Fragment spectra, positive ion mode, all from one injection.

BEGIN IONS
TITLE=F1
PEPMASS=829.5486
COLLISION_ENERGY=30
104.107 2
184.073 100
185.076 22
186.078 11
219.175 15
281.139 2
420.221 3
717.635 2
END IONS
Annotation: Best ion formula, uncertain: C47H78N2O8P+. This ion alone may not settle the call. The spectrum may be mixed. Elutes at 6.8 min.
Peaks:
- 184.073 C5H15NO4P+
- 219.175 C15H23O+

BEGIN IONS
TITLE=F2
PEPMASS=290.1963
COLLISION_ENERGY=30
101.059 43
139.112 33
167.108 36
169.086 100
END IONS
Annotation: Best ion formula, uncertain: C14H28NO5+. A better scan would help confirm this. Much of the strong signal is not assigned to this ion. The spectrum may be mixed. Elutes at 6.8 min.

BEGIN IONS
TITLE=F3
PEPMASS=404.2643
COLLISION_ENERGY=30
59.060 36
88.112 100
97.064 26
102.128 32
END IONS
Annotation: Best ion formula, uncertain: C20H38NO7+. A better scan would help confirm this. Elutes at 6.8 min.
Peaks:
- 88.112 C5H14N+
- 97.064 C6H9O+
- 102.128 C6H16N+

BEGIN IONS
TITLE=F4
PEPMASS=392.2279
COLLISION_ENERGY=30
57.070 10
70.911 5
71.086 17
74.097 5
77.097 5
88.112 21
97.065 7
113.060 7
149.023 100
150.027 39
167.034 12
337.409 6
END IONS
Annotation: Best ion formula, uncertain: C18H34NO8+. This spectrum alone may not be enough to confirm it. The spectrum may be mixed. Elutes at 6.7 min.
Peaks:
- 57.070 C4H9+
- 71.086 C5H11+
- 97.065 C6H9O+
- 113.060 C6H9O2+
- 149.023 C8H5O3+
- 167.034 C8H7O4+

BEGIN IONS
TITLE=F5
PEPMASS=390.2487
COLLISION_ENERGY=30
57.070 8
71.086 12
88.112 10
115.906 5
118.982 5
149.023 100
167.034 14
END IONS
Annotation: Small ions: 88.112 C5H14N+, 71.086 C5H11+, 57.070 C4H9+. Elutes at 6.7 min.

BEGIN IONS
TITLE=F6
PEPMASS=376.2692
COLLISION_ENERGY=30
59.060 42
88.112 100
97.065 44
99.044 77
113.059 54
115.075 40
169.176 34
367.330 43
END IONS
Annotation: Best ion formula, uncertain: C19H38NO6+. A better scan would help confirm this. The spectrum may be mixed. Elutes at 6.8 min.
Peaks:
- 88.112 C5H14N+
- 97.065 C6H9O+
- 99.044 C5H7O2+
- 113.059 C6H9O2+
- 115.075 C6H11O2+

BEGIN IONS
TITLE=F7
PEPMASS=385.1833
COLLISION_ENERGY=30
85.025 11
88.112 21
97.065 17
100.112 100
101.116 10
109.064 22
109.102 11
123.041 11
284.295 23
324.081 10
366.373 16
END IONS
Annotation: Small ions: 100.112 C6H14N+, 97.065 C6H9O+, 88.112 C5H14N+. The spectrum may be mixed. Elutes at 6.8 min.

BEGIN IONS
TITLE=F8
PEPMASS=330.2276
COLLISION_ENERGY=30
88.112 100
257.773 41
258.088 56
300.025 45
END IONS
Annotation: Best ion formula, uncertain: C17H32NO5+. Much of the strong signal is not assigned to this ion. The spectrum may be mixed. Elutes at 6.8 min.

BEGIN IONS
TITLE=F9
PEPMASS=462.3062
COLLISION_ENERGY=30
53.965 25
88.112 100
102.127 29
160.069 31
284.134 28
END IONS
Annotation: Small ions: 102.127 C6H16N+, 88.112 C5H14N+. The spectrum may be mixed. Elutes at 6.8 min.

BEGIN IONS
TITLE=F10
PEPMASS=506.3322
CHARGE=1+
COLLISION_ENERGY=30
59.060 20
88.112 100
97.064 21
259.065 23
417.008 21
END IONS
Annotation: Small ions: 97.064 C6H9O+, 88.112 C5H14N+, 59.060 C2H7N2+. The spectrum may be mixed. Elutes at 6.7 min.

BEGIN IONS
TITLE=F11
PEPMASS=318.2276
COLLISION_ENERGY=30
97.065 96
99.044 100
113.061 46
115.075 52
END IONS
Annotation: Best ion formula, uncertain: C16H32NO5+. The spectrum may be mixed. Elutes at 6.8 min.
Peaks:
- 97.065 C6H9O+
- 99.044 C5H7O2+
- 113.061 C6H9O2+
- 115.075 C6H11O2+

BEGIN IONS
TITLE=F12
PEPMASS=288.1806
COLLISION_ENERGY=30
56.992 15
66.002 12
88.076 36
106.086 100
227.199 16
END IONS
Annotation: Ion formula C14H26NO5+; adduct and structure open. A better scan would help confirm this. The spectrum may be mixed. Elutes at 6.8 min.
Peaks:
- 88.076 C4H10NO+
- 106.086 C4H12NO2+

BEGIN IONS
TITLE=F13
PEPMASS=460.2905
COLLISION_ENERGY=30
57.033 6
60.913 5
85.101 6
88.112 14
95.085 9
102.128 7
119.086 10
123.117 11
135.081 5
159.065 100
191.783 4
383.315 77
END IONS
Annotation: Small ions: 159.065 C7H11O4+, 123.117 C9H15+, 119.086 C9H11+, 102.128 C6H16N+, 95.085 C7H11+, 88.112 C5H14N+, 57.033 C3H5O+. The spectrum may be mixed. Elutes at 6.8 min.

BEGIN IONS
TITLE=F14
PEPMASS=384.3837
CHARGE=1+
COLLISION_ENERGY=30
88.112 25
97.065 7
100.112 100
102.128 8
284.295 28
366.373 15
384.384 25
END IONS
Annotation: Likely formula C24H49NO2 ([M+H]+, ion C24H50NO2+). Class: Fatty Acyls. The spectrum may be mixed. Elutes at 6.7 min.
Peaks:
- 88.112 C5H14N+
- 97.065 C6H9O+
- 100.112 C6H14N+
- 102.128 C6H16N+
- 284.295 C18H38NO+
- 366.373 C24H48NO+ (H2O lost)
- 384.384 C24H50NO2+ (precursor)

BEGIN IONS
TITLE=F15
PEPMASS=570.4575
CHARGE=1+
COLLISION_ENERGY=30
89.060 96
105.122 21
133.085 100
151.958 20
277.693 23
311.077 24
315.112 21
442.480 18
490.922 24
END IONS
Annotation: Likely formula C29H60O9 ([M+NH4]+, ion C29H64NO9+). A better scan would help confirm this. Elutes at 6.8 min.
Possible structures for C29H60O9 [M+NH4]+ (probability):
- CCCCCCCCCCCCCOCCOCCOCCOCCOCCOCCOCCOCCO (0.30)
- CCCCCCCCCCCC(C)OCCOCCOCCOCCOCCOCCOCCOCCO (0.04)
- CC(C)CCCCCCCCCCOCCOCCOCCOCCOCCOCCOCCOCCO (0.03)
- something else (0.63)
Peaks:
- 89.060 C4H9O2+
- 133.085 C6H13O3+

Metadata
Sample origin: Caenorhabditis elegans
MS platform: Thermo Orbitrap ID-X Tribrid
Material: whole worms (day 1 adults)
Time: day 1 adult
Method: positive mode lipidomics, C18
Medium: NGM plates with OP50, 51 mM NaCl
Genotype: osm-8(dr170) mutant
Run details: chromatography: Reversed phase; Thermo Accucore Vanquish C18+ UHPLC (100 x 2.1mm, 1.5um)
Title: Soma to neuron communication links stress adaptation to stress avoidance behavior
